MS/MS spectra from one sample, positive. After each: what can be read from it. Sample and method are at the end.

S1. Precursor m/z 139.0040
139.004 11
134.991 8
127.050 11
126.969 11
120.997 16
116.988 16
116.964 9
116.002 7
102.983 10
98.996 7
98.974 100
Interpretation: Reads as inorganic or metal-containing ion. Eluted at 1.4 min.

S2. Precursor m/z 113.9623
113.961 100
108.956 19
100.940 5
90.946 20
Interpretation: Reads as inorganic or metal-containing ion. A better scan would help confirm this. Eluted at 1.6 min.

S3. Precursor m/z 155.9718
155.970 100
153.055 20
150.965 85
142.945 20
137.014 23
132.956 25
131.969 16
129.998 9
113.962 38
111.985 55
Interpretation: Reads as inorganic or metal-containing ion. Eluted at 2.5 min.

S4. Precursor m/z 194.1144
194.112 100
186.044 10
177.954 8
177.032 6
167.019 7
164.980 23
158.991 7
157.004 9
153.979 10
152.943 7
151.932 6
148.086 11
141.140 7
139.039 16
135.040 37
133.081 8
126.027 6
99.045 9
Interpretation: Mass differences fit C3H9N to 135.040. Eluted at 2.8 min.

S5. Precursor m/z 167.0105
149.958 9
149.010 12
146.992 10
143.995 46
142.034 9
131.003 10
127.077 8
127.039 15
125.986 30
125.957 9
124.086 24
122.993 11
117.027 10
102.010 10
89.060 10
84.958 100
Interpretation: Reads as inorganic or metal-containing ion. A better scan would help confirm this. Eluted at 2.9 min.

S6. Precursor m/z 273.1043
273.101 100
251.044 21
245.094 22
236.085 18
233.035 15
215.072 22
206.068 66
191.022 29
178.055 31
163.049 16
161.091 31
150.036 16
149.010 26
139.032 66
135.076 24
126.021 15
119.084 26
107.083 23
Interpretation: Not annotated. Eluted at 6.4 min.

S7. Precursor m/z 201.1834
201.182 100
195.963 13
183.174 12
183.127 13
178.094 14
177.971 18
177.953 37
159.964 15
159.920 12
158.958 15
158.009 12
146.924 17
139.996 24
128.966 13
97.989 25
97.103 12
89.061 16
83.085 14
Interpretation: Mass differences fit H2O to 183.174. Eluted at 8.1 min.

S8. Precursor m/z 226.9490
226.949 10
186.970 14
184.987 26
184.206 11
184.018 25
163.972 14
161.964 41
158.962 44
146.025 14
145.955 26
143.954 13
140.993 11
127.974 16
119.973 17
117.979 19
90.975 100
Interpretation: Reads as inorganic or metal-containing ion. A better scan would help confirm this. Eluted at 12.7 min.

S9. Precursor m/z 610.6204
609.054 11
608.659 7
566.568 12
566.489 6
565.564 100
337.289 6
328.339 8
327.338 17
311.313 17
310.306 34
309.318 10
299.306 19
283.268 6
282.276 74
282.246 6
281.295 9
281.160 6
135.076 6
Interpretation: Mass differences fit C2H7N to 565.564. Eluted at 13.5 min.

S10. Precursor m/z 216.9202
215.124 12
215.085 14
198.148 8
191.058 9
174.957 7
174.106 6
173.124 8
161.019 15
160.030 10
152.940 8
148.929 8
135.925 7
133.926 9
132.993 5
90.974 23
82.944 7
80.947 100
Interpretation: Likely salt cluster ion: C2O2ClF3Na3+. A better scan would help confirm this. Eluted at 13.7 min.

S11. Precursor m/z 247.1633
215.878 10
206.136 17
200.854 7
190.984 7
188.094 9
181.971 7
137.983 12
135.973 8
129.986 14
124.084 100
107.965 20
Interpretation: Best ion formula, uncertain: C11H23N2O4+. A better scan would help confirm this. Eluted at 14.2 min.

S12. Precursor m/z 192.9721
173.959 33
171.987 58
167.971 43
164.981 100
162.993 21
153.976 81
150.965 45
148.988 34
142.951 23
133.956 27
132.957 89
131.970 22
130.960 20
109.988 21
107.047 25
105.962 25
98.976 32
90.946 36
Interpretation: Not annotated. Eluted at 15.0 min.

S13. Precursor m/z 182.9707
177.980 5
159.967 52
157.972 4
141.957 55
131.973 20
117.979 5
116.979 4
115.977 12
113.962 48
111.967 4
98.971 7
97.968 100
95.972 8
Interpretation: Reads as inorganic or metal-containing ion. Eluted at 15.0 min.

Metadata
Acquired on: maXis
Study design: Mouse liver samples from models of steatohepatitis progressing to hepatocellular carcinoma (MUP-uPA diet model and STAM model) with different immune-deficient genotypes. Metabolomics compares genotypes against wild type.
Run type: blank
Data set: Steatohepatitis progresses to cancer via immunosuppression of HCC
Keywords: HCC, NAFLD, NASH
